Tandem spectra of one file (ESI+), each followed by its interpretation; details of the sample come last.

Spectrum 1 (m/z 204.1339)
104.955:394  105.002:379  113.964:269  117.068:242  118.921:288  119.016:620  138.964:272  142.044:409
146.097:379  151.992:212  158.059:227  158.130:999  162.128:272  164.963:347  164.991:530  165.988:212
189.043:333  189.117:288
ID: Mass differences fit CH2O2 to 158.130. RT = 1.2 min Energy setting: 15.

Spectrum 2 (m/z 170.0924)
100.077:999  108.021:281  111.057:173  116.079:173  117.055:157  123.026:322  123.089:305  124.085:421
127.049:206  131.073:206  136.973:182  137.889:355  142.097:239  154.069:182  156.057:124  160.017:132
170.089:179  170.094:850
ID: Composition C7H12N3O2+; not identified further. This scan alone may not settle the call. RT = 1.3 min Energy setting: 15.

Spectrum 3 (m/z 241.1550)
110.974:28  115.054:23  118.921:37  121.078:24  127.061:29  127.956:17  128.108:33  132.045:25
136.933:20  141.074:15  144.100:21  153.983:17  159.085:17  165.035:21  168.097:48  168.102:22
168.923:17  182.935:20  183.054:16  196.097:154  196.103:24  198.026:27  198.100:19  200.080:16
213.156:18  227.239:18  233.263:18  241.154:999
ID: Ion formula probably C12H21N2O3+. This scan alone may not settle the call. RT = 1.4 min Energy setting: 15.

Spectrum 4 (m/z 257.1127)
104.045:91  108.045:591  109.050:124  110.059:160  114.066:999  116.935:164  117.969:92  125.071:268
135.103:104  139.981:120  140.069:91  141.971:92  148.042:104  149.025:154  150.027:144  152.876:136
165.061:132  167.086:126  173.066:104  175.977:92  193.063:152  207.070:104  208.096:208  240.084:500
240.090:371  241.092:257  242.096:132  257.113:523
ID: Ion formula probably C11H17N2O5+. RT = 1.5 min Energy setting: 15.

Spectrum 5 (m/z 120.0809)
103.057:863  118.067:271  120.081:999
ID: Composition C8H10N+; not identified further. This scan alone may not settle the call. RT = 1.5 min Energy setting: 15.

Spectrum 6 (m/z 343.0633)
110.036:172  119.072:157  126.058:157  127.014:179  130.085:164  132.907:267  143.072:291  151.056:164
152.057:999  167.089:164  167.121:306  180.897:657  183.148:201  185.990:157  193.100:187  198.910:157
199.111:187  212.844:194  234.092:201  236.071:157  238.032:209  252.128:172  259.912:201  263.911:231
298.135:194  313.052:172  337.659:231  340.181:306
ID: Mass differences fit CH2O to 313.052. RT = 1.4 min Energy setting: 15.

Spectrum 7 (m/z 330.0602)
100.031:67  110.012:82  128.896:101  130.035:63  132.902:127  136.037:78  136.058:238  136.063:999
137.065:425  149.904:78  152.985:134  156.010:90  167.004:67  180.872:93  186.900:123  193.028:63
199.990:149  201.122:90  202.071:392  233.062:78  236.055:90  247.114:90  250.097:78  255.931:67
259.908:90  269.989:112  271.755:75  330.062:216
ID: Ion formula probably C10H13N5O6P+. RT = 1.4 min Energy setting: 15.
Structure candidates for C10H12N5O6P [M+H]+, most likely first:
  10% Nc1ncnc2c1ncn2C1OC(COP(=O)(O)O)C1C=O
  90% not listed
Peak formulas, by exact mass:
  269.989 = C8H5N3O6P+ (C2H8N2 lost)
  330.062 = C10H13N5O6P+ (precursor)

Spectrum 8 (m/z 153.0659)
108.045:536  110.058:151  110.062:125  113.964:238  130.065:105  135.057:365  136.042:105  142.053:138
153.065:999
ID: Composition C7H9N2O2+; not identified further. This scan alone may not settle the call. RT = 1.5 min Energy setting: 15.

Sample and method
Mass spectrometer: Waters SYNAPT G2-S
